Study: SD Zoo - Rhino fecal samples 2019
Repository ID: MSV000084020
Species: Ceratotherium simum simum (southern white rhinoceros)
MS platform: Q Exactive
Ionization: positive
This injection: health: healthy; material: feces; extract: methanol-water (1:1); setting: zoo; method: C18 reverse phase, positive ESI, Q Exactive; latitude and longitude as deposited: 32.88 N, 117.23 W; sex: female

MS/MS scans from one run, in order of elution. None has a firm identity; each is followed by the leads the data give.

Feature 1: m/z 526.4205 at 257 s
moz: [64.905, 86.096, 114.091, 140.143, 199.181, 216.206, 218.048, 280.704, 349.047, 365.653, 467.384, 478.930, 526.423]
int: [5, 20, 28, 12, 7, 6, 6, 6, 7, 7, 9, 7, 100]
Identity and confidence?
Small ions: 140.143 C9H18N+, 114.091 C6H12NO+, 86.096 C5H12N+. Ranked ion formulas (unconfirmed): C29H56N3O5+ (score 0.20, explains 52%). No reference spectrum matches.

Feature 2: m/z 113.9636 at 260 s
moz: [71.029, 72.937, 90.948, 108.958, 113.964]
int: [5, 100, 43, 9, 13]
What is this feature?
Probably not a sample metabolite as such: iron adduct ion, FeC2H4NO+. Confidence 0.97.

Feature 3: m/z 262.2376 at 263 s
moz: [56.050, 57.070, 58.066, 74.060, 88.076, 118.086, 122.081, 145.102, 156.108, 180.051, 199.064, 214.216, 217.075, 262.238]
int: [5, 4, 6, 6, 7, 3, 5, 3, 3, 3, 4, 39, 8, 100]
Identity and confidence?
[M+H]+ of C14H31NO3; a weak lead is N,N-bis(2-hydroxyethyl)decan-1-amine oxide, CCCCCCCCCC[N+]([O-])(CCO)CCO or something close to it. Confidence 0.63.
Peak formulas, by exact mass: 56.050: C3H6N+; 57.070: C4H9+; 58.066: C3H8N+; 74.060: C3H8NO+; 88.076: C4H10NO+; 118.086: C5H12NO2+; 122.081: C4H12NO3+; 214.216: C13H28NO+ (CH4O2 lost); 262.238: C14H32NO3+ (precursor)
Candidates for C14H31NO3 [M+H]+, with the chance of each: N,N-bis(2-hydroxyethyl)decan-1-amine oxide, CCCCCCCCCC[N+]([O-])(CCO)CCO: 0.63; none of these: 0.37

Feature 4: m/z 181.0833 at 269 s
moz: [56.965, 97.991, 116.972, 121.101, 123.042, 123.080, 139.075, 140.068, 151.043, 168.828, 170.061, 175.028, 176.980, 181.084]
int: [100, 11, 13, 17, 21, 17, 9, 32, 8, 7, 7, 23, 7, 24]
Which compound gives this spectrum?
Tentative composition C8H14NaO3+. Possibly formed in the source. Much of the strong signal is not assigned to this ion.

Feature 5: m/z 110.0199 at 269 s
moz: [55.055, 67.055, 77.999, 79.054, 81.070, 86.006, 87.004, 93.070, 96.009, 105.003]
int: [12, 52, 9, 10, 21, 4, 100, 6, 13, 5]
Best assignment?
Formula: undetermined. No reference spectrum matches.

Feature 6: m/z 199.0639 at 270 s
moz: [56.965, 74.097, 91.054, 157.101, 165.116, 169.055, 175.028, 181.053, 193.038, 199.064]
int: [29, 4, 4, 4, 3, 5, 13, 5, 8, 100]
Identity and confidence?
Probably not a sample metabolite as such: calcium adduct ion, CaC8H15O3+. Confidence 0.63.

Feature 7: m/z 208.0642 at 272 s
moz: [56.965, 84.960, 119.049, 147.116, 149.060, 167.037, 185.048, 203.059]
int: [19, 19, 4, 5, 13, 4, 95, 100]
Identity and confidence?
Probably not a sample metabolite as such: calcium adduct ion, CaC9H14NO2+. Confidence 0.76.

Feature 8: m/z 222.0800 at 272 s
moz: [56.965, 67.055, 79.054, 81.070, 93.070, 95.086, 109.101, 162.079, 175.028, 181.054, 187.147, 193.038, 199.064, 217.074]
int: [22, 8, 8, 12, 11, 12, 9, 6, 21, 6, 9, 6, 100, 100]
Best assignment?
Probably not a sample metabolite as such: calcium adduct ion, CaC10H16NO2+. Confidence 0.53.
